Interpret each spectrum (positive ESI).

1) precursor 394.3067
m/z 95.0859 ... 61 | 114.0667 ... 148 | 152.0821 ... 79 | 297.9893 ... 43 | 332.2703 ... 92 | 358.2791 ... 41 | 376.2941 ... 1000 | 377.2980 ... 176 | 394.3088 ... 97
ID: Ion formula probably C22H40N3O3+. Retention time: 357 s.

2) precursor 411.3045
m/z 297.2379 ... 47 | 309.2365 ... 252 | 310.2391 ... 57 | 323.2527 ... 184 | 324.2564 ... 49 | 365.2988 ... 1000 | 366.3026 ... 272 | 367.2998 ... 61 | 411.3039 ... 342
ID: Losses from the precursor: CH2O2 to 365.2988. Ranked ion formulas (unconfirmed): C23H43N2O2S+ 0.19. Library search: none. Retention time: 537 s.

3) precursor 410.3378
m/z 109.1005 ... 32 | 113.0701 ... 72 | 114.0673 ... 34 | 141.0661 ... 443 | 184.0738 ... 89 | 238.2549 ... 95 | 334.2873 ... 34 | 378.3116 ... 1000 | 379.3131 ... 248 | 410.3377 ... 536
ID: Losses from the precursor: CH4O to 378.3116. Fragments with one fitting formula: 141.0661 C6H9N2O2+. Ranked ion formulas (unconfirmed): C23H44N3O3+ 0.41. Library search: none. Retention time: 444 s.

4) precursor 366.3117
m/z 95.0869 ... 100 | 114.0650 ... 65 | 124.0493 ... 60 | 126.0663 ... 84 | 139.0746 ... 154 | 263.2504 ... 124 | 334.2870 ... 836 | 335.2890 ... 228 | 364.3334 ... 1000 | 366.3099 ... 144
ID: Ion formula probably C21H40N3O2+. A better scan would help confirm this. Retention time: 516 s.

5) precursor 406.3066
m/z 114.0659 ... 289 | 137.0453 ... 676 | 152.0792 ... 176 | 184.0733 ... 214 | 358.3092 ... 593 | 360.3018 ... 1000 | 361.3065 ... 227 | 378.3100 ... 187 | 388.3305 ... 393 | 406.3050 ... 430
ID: Ion formula probably C23H40N3O3+. Retention time: 467 s.

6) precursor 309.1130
m/z 91.0537 ... 65 C7H7+ | 107.0512 ... 47 | 119.0494 ... 391 C8H7O+ | 121.0651 ... 49 C8H9O+ | 131.0481 ... 68 | 147.0439 ... 1000 C9H7O2+ | 148.0478 ... 93 | 175.0381 ... 68 C10H7O3+ | 225.0913 ... 224 C15H13O2+ | 251.0910 ... 225
ID: Likely Bisdemethoxycurcumin, O=C(C=Cc1ccc(O)cc1)CC(=O)C=Cc1ccc(O)cc1 or a close isomer (C19H16O4, [M+H]+). Likely class: Cinnamic acids and derivatives. Retention time: 307 s.
Possible structures for C19H16O4 [M+H]+ (probability): Bisdemethoxycurcumin, O=C(C=Cc1ccc(O)cc1)CC(=O)C=Cc1ccc(O)cc1, p=30%; 5-hydroxy-1,7-bis(2-hydroxyphenyl)hepta-1,4,6-trien-3-one, O=C(C=Cc1ccccc1O)C=C(O)C=Cc1ccccc1O, p=8%; 5-hydroxy-1,7-bis(3-hydroxyphenyl)hepta-1,4,6-trien-3-one, O=C(C=Cc1cccc(O)c1)C=C(O)C=Cc1cccc(O)c1, p=4%; something else, p=58%

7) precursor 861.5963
m/z 86.0977 ... 23 | 184.0732 ... 1000 C5H15NO4P+ | 185.0766 ... 70 | 675.5255 ... 53 | 676.5068 ... 24 | 799.5065 ... 33 | 842.5934 ... 23 | 858.5764 ... 72 | 859.5928 ... 29 | 861.6004 ... 174 precursor
ID: Ion formula probably C45H86N2O11P+. Retention time: 528 s.

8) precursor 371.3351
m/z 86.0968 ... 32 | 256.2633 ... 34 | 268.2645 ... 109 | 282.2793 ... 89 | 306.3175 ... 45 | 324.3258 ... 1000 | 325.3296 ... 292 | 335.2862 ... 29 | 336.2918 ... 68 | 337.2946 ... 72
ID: Ion formula probably C22H44NO3+. What was isolated is the M+1 isotope of that ion. Retention time: 451 s.

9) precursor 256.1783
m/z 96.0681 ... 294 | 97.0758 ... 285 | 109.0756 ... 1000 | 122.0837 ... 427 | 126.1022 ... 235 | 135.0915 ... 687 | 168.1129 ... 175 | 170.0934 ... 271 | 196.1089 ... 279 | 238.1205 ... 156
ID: Fragments with one fitting formula: 168.1129 C8H14N3O+, 135.0915 C8H11N2+, 126.1022 C6H12N3+, 109.0756 C6H9N2+, 97.0758 C5H9N2+. Formula: undetermined. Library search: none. Retention time: 333 s.

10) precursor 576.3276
m/z 104.1061 ... 260 C5H14NO+ | 124.9999 ... 67 | 146.9817 ... 63 C2H5NaO4P+ | 184.0732 ... 1000 | 185.0769 ... 76 | 206.0562 ... 116 C5H14NNaO4P+ | 275.0343 ... 61 | 312.1229 ... 91 | 517.2510 ... 68 | 576.3225 ... 98 precursor
ID: Ion formula probably C26H52NNaO9P+. Likely class: Glycerophospholipids. Retention time: 375 s.

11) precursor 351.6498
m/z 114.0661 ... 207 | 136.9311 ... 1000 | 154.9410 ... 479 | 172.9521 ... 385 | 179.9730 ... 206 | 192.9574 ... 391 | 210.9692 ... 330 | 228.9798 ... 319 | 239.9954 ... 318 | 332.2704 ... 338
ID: Fragments with one fitting formula: 114.0661 C4H8N3O+. Formula: undetermined. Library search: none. Retention time: 402 s.

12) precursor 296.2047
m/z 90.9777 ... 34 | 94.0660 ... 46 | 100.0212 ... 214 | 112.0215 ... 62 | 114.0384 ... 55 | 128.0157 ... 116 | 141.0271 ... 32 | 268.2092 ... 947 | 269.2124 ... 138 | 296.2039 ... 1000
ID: Losses from the precursor: CO to 268.2092. Ranked ion formulas (unconfirmed): C17H30NOS+ 0.47. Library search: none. Retention time: 551 s.

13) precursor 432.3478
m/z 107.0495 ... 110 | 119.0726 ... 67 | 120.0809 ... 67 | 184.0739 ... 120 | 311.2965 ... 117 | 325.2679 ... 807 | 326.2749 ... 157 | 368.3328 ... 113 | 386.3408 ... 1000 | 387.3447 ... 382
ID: Ion formula probably C27H46NO3+. Retention time: 502 s.

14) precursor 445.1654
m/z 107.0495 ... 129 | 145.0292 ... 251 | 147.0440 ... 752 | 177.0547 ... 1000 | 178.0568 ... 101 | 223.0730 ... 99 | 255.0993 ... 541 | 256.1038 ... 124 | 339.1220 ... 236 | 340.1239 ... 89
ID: Fragments with one fitting formula: 107.0495 C7H7O+. Formula: undetermined. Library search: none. Retention time: 334 s.

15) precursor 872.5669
m/z 86.0969 ... 56 C5H12N+ | 184.0736 ... 1000 C5H15NO4P+ | 185.0749 ... 73 | 361.2747 ... 106 C23H37O3+ | 414.3214 ... 241 C23H44NO5+ | 415.3262 ... 120 | 512.2986 ... 365 C23H47NO9P+ | 513.3018 ... 106 | 870.5630 ... 72 | 872.5648 ... 263 precursor
ID: Ion formula probably C46H83NO12P+. Likely class: Glycerophospholipids. Retention time: 541 s.

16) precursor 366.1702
m/z 107.0491 ... 72 C7H7O+ | 117.0330 ... 154 C8H5O+ | 145.0281 ... 719 C9H5O2+ | 146.0318 ... 56 | 149.0604 ... 86 C9H9O2+ | 151.0740 ... 51 | 161.0596 ... 181 C10H9O2+ | 177.0544 ... 1000 C10H9O3+ | 253.0865 ... 100 C16H13O3+ | 285.1111 ... 143 C17H17O4+
ID: Ion formula probably C22H24NO4+. Retention time: 316 s.

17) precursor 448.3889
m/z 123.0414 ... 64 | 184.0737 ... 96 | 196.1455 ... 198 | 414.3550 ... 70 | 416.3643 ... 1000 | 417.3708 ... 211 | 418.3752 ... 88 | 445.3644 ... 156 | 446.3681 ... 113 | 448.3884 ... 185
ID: Ranked ion formulas (unconfirmed): C27H50N3O2+ 0.09. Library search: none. Retention time: 567 s.

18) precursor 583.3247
m/z 95.0854 ... 70 C7H11+ | 98.9834 ... 161 H4O4P+ | 155.0101 ... 1000 C3H8O5P+ | 156.0134 ... 62 | 184.0742 ... 218 | 243.0246 ... 63 | 258.1120 ... 57 | 267.2690 ... 59 C18H35O+ | 341.3048 ... 461 C21H41O3+ | 342.3085 ... 109
ID: Probably LPI 18:0, C27H53O12P, as [M+H-H2O]+. Retention time: 451 s.

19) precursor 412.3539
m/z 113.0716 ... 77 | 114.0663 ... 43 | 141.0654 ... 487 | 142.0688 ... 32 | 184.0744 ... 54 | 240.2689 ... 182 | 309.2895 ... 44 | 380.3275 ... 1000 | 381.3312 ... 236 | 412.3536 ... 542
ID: Losses from the precursor: CH4O to 380.3275. Ranked ion formulas (unconfirmed): C23H46N3O3+ 0.90. The first would be C23H45N3O3 as [M+H]+. If C23H46N3O3+: fragments: 380.3275 C22H42N3O2+, 309.2895 C19H37N2O+, 240.2689 C16H34N+, 141.0654 C6H9N2O2+, 114.0663 C4H8N3O+, 113.0716 C5H9N2O+. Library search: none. Retention time: 471 s.

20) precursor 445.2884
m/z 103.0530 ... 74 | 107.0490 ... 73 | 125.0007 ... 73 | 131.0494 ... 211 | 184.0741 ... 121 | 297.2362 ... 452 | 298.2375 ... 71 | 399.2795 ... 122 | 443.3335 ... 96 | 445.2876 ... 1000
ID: Fragments with one fitting formula: 107.0490 C7H7O+. Formula: undetermined. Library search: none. Retention time: 478 s.

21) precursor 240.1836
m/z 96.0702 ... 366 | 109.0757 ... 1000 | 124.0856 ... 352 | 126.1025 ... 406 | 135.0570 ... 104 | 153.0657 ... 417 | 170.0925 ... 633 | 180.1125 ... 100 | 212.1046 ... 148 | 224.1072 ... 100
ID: Fragments with one fitting formula: 126.1025 C6H12N3+. Formula: undetermined. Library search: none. Retention time: 373 s.

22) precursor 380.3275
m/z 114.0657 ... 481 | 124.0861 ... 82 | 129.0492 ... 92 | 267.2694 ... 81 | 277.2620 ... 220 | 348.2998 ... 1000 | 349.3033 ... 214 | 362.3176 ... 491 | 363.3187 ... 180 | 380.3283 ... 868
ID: Losses from the precursor: H2O to 362.3176, CH4O to 348.2998. Ranked ion formulas (unconfirmed): C22H42N3O2+ 0.87. The first would be C22H41N3O2 as [M+H]+. If C22H42N3O2+: fragment formulas: 362.3176 C22H40N3O+, 348.2998 C21H38N3O+, 124.0861 C6H10N3+, 114.0657 C4H8N3O+. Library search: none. Retention time: 491 s.

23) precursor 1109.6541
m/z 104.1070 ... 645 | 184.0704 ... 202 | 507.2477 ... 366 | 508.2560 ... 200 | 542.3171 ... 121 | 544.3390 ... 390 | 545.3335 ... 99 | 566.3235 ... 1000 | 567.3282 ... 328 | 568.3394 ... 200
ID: Ion formula probably C56H100N2NaO14P2+. Some main peaks are unassigned, so the spectrum may be mixed. Retention time: 416 s.

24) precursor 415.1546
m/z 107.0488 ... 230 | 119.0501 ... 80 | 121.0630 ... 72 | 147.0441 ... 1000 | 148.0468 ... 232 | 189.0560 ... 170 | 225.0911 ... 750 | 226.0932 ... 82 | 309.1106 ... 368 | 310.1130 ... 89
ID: Fragments with one fitting formula: 107.0488 C7H7O+. Formula: undetermined. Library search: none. Retention time: 331 s.

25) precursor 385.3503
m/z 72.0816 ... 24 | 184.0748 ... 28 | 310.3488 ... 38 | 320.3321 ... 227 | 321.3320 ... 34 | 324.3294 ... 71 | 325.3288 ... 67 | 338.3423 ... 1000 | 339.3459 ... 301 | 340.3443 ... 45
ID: Likely formula C23H45NO3 ([M+H]+, ion C23H46NO3+). What was isolated is the M+1 isotope of that ion. Retention time: 478 s.

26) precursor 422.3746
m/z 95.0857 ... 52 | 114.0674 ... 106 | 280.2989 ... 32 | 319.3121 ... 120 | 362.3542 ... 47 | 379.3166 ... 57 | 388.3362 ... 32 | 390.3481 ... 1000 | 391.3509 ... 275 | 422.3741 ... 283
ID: Losses from the precursor: CH4O to 390.3481. Fragments with one fitting formula: 95.0857 C7H11+. Ranked ion formulas (unconfirmed): C25H48N3O2+ 0.21. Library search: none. Retention time: 550 s.

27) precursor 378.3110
m/z 70.0651 ... 51 C4H8N+ | 95.0821 ... 58 | 114.0666 ... 1000 C4H8N3O+ | 115.0684 ... 61 | 252.2693 ... 120 C17H34N+ | 336.3007 ... 57 C20H38N3O+ | 348.3002 ... 379 C21H38N3O+ | 349.3082 ... 51 | 362.3157 ... 236 | 378.3120 ... 931 precursor
ID: Ion formula probably C22H40N3O2+. Retention time: 503 s.

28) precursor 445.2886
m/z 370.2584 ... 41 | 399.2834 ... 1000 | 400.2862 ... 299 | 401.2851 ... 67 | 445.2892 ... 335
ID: Losses from the precursor: CH2O2 to 399.2834. Ranked ion formulas (unconfirmed): C20H42N2NaO7+ 0.10. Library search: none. Retention time: 533 s.

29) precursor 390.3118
m/z 114.0661 ... 95 C4H8N3O+ | 137.0459 ... 44 | 153.0394 ... 24 | 287.2519 ... 26 | 330.2895 ... 115 C21H36N3+ | 331.2930 ... 31 | 358.2854 ... 1000 C22H36N3O+ | 359.2888 ... 271 | 360.2943 ... 25 | 390.3117 ... 176 precursor
ID: Ion formula probably C23H40N3O2+. Retention time: 438 s.
Possible structures for C23H39N3O2 [M+H]+ (probability): CCCCCCCC1CC2CCC3=C(C(=O)OC)C(CCCCC)N=C(N1)N32, p=39%; CCCCCCC=CCC1CCC2=C(C(=O)OC)C(CCCCC)N=C(N)N21, p=8%; something else, p=53%

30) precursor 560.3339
m/z 86.0966 ... 39 | 104.1070 ... 204 C5H14NO+ | 125.0002 ... 36 | 146.9814 ... 80 | 184.0735 ... 1000 C5H15NO4P+ | 185.0753 ... 67 | 377.2665 ... 117 | 501.2595 ... 117 C25H42O8P+ | 542.3254 ... 191 C28H49NO7P+ | 543.3266 ... 66
ID: Likely formula C28H50NO8P ([M+H]+, ion C28H51NO8P+). Retention time: 363 s.

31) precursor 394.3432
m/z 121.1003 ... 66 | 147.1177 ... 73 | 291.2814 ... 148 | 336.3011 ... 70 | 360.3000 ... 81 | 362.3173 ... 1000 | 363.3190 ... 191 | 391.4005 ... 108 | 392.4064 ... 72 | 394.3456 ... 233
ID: Losses from the precursor: CH4O to 362.3173. Ranked ion formulas (unconfirmed): C23H44N3O2+ 0.11. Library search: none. Retention time: 556 s.

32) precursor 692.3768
m/z 188.0916 ... 92 C8H14NO4+ | 220.0371 ... 130 C7H11NO5P+ | 268.0595 ... 41 C15H10NO4+ | 286.0696 ... 34 | 304.0785 ... 25 | 387.2891 ... 32 | 389.3055 ... 1000 C25H41O3+ | 390.3086 ... 284 | 391.3103 ... 51 | 608.3323 ... 25
ID: Likely formula C33H58NO12P ([M+H]+, ion C33H59NO12P+). Retention time: 423 s.
Possible structures for C33H58NO12P [M+H]+ (probability): CCCCCC=CCC=CCC=CCC=CCCCCCC(=O)OC(CO)COP(=O)(O)OCCNCC1(O)OCC(O)C(O)C1O (in silico), p=11%; CCCCCC=CCC=CCC=CCC=CCCCCCC(=O)OCC(O)COP(=O)(O)OCCNCC1(O)OCC(O)C(O)C1O (in silico), p=3%; something else, p=86%

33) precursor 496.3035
m/z 81.0688 ... 44 | 95.0849 ... 49 C7H11+ | 105.0695 ... 61 C8H9+ | 109.1018 ... 93 C8H13+ | 133.0994 ... 56 | 264.2368 ... 59 | 337.2737 ... 1000 C21H37O3+ | 338.2759 ... 284 | 493.3396 ... 184 | 494.3405 ... 78
ID: Ion formula probably C23H47NO8P+. Retention time: 362 s.

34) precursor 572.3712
m/z 104.1075 ... 297 C5H14NO+ | 146.9813 ... 65 | 184.0733 ... 1000 C5H15NO4P+ | 185.0765 ... 67 | 387.2879 ... 34 | 389.3031 ... 38 | 511.2803 ... 289 | 554.3610 ... 42 C30H53NO6P+ | 570.3585 ... 68 | 572.3701 ... 151 precursor
ID: A weak lead: LPC 22:4, C30H54NO7P, [M+H]+. Retention time: 446 s.

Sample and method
Source given for the study: food metagenome
Mass spectrometer: maXis
Preparation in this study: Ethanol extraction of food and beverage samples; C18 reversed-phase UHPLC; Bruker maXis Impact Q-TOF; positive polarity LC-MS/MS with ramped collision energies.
Material: food and beverage
Extract: ethanol
Method: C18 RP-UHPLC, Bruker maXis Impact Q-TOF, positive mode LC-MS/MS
Title: Global Foodomics dataset 3500
